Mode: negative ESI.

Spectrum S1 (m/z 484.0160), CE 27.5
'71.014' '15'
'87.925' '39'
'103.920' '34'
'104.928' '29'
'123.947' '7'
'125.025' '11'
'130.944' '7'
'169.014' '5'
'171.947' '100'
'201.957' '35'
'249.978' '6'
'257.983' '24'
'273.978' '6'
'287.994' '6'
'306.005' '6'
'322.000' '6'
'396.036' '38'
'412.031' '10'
Reads as inorganic or metal-containing ion.

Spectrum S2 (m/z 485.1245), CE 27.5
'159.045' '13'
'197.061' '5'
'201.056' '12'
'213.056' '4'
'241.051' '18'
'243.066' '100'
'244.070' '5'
Likely formula C28H22O8 ([M-H]-, ion C28H21O8-).
Peaks: 243.066 C14H11O4-; 241.051 C14H9O4-; 213.056 C13H9O3-; 201.056 C12H9O3-; 197.061 C13H9O2-; 159.045 C10H7O2-
Ranked candidates for C28H22O8 [M-H]-: cassigarol E, Oc1cc(O)cc(C=Cc2ccc3c(c2)OC(c2ccc(O)c(O)c2)C(c2cc(O)cc(O)c2)O3)c1: 0.17; scirpusin B, Oc1cc(O)cc(C2c3c(C=Cc4ccc(O)c(O)c4)cc(O)cc3OC2c2ccc(O)c(O)c2)c1: 0.16; Maackin, Oc1cc(O)cc(C=Cc2ccc3c(c2)OC(c2cc(O)cc(O)c2)C(c2ccc(O)c(O)c2)O3)c1: 0.11; Oc1cc(O)cc(C=Cc2cc(O)c3c(c2)C(c2cc(O)cc(O)c2)C(c2ccc(O)c(O)c2)O3)c1: 0.06; Oc1cc(O)cc(C=Cc2ccc3c(c2)OC(c2ccc(O)c(O)c2)C(c2ccc(O)c(O)c2)O3)c1: 0.04; not listed: 0.46

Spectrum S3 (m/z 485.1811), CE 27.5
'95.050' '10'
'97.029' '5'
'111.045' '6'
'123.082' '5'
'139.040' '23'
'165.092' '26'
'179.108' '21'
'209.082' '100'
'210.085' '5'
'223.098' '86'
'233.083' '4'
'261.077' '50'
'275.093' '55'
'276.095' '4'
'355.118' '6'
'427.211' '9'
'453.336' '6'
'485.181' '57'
Tentative composition C26H29O9-.
Peaks: 485.181 C26H29O9- (precursor); 355.118 C20H19O6-; 275.093 C15H15O5-; 261.077 C14H13O5-; 233.083 C13H13O4-; 223.098 C12H15O4-; 209.082 C11H13O4-; 179.108 C11H15O2-; 165.092 C10H13O2-; 139.040 C7H7O3-; 123.082 C8H11O-; 111.045 C6H7O2-; 97.029 C5H5O2-; 95.050 C6H7O-

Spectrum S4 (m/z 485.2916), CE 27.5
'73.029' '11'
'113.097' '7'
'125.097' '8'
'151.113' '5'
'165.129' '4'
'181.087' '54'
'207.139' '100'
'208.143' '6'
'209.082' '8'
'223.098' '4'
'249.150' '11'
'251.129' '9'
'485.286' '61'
Tentative formulas, best first: C29H41O6-, score 0.80. If right, neutral C29H42O6, [M-H]-. If C29H41O6-: main product ions: 251.129 C14H19O4-, 249.150 C15H21O3-, 223.098 C12H15O4-, 209.082 C11H13O4-, 207.139 C13H19O2-, 181.087 C10H13O3-, 165.129 C11H17O-, 151.113 C10H15O-, 125.097 C8H13O-, 113.097 C7H13O-, 73.029 C3H5O2-. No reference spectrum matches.

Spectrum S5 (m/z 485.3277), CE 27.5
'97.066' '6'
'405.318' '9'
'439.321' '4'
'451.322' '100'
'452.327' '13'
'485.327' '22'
Ion formula C30H45O5-; adduct and structure open.

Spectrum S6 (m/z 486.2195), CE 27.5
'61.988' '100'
Tentative formulas, best first: C19H36NO13-, score 0.75. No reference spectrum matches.

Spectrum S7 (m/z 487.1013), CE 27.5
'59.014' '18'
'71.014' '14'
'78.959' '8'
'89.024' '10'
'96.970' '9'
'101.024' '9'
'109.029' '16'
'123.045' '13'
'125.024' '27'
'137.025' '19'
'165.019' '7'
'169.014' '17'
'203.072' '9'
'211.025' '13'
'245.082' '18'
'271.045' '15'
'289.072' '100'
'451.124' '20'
[M+Cl]- of C21H24O11; a weak lead is Catechin 7-O-glucopyranoside, OCC1OC(Oc2cc(O)c3c(c2)OC(c2ccc(O)c(O)c2)C(O)C3)C(O)C(O)C1O or something close to it.
Peaks: 451.124 C21H23O11-; 289.072 C15H13O6-; 271.045 C11H11O8-; 245.082 C14H13O4-; 211.025 C9H7O6-; 203.072 C12H11O3-; 169.014 C7H5O5-; 165.019 C8H5O4-; 137.025 C7H5O3-; 125.024 C6H5O3-; 123.045 C7H7O2-; 109.029 C6H5O2-; 101.024 C4H5O3-; 96.970 CH2ClO3-; 89.024 C3H5O3-; 78.959 CClO2-; 71.014 C3H3O2-; 59.014 C2H3O2-
Ranked candidates for C21H24O11 [M+Cl]-: Catechin 7-O-glucopyranoside, OCC1OC(Oc2cc(O)c3c(c2)OC(c2ccc(O)c(O)c2)C(O)C3)C(O)C(O)C1O: 0.31; Catechin-5-O-glucoside, OCC1OC(Oc2cc(O)cc3c2CC(O)C(c2ccc(O)c(O)c2)O3)C(O)C(O)C1O: 0.19; Catechin 3'-glucoside, OCC1OC(Oc2cc(C3Oc4cc(O)cc(O)c4CC3O)ccc2O)C(O)C(O)C1O: 0.03; not listed: 0.47

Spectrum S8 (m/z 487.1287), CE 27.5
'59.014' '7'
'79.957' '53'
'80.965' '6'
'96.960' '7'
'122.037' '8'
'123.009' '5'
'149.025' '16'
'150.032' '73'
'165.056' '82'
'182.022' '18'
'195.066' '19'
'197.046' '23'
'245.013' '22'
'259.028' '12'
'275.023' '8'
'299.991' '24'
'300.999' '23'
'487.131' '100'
Small ions: 59.014 C2H3O2-. Tentative formulas, best first: C22H23N4O7S-, score 0.09. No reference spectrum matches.

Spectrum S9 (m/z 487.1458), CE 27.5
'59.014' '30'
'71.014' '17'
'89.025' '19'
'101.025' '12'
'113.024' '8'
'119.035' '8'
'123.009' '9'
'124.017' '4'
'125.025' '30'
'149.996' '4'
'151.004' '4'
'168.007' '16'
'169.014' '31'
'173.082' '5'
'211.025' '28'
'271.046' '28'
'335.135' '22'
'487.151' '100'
Tentative formulas, best first: C21H27O13-, score 0.83; C25H29O6P2-, score 0.14. If right, neutral C21H28O13, [M-H]-. If C21H27O13-: fragments: 335.135 C14H23O9-, 271.046 C11H11O8-, 211.025 C9H7O6-, 173.082 C8H13O4-, 169.014 C7H5O5-, 125.025 C6H5O3-, 119.035 C4H7O4-, 113.024 C5H5O3-, 101.025 C4H5O3-, 89.025 C3H5O3-, 71.014 C3H3O2-, 59.014 C2H3O2-. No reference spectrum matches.

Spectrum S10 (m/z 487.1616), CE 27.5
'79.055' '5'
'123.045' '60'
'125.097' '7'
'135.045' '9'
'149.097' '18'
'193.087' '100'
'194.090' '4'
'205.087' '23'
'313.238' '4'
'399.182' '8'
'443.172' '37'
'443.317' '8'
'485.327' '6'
Tentative composition C25H27O10-.
Peaks: 443.172 C24H27O8-; 399.182 C23H27O6-; 205.087 C12H13O3-; 193.087 C11H13O3-; 149.097 C10H13O-; 135.045 C8H7O2-; 125.097 C8H13O-; 123.045 C7H7O2-; 79.055 C6H7-

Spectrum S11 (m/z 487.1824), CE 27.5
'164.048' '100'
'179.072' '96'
[M-H]- of C22H32O12; a weak lead is C=CCc1cc(OC)c(O)c(OC2OC(COC3OC(C)C(O)C(O)C3O)C(O)C(O)C2O)c1 or something close to it.
Peaks: 179.072 C10H11O3-; 164.048 C9H8O3-•
Ranked candidates for C22H32O12 [M-H]-: C=CCc1cc(OC)c(O)c(OC2OC(COC3OC(C)C(O)C(O)C3O)C(O)C(O)C2O)c1: 0.39; not listed: 0.61

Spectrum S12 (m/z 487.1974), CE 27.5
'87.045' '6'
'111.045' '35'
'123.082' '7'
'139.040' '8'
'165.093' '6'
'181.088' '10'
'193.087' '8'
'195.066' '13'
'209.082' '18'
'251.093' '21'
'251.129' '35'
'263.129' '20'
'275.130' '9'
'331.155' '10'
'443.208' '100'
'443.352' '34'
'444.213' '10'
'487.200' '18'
Likely formula C26H32O9 ([M-H]-, ion C26H31O9-).
Peaks: 487.200 C26H31O9- (precursor); 443.208 C25H31O7-; 331.155 C19H23O5-; 275.130 C16H19O4-; 263.129 C15H19O4-; 251.129 C14H19O4-; 251.093 C13H15O5-; 209.082 C11H13O4-; 195.066 C10H11O4-; 193.087 C11H13O3-; 181.088 C10H13O3-; 165.093 C10H13O2-; 139.040 C7H7O3-; 123.082 C8H11O-; 111.045 C6H7O2-; 87.045 C4H7O2-

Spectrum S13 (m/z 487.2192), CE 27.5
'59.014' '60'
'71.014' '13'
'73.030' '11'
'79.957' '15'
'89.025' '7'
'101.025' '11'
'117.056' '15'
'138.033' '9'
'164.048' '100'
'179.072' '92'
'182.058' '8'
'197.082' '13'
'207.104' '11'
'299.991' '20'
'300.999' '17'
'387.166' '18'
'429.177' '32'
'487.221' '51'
Tentative composition C23H35O11-.
Peaks: 487.221 C23H35O11- (precursor); 429.177 C20H29O10-; 387.166 C18H27O9-; 207.104 C12H15O3-; 197.082 C10H13O4-; 179.072 C10H11O3-; 164.048 C9H8O3-•; 117.056 C5H9O3-; 101.025 C4H5O3-; 89.025 C3H5O3-; 73.030 C3H5O2-; 71.014 C3H3O2-; 59.014 C2H3O2-

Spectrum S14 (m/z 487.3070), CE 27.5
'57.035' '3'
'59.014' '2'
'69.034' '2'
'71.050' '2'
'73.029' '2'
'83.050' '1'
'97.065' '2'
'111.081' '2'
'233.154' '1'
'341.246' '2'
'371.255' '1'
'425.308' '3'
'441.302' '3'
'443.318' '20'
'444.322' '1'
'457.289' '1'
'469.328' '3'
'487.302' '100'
Losses from the precursor: CO2 to 443.318, CH2O2 to 441.302. Small ions: 73.029 C3H5O2-, 59.014 C2H3O2-, 57.035 C3H5O-. No confident formula. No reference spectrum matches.

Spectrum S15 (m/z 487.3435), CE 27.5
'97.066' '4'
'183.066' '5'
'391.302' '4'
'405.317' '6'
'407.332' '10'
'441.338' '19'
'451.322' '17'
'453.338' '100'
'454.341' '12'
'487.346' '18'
Ion formula C30H47O5-; adduct and structure open.

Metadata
Source given for the study: Callistemon rigidus
MS platform: Q Exactive
Data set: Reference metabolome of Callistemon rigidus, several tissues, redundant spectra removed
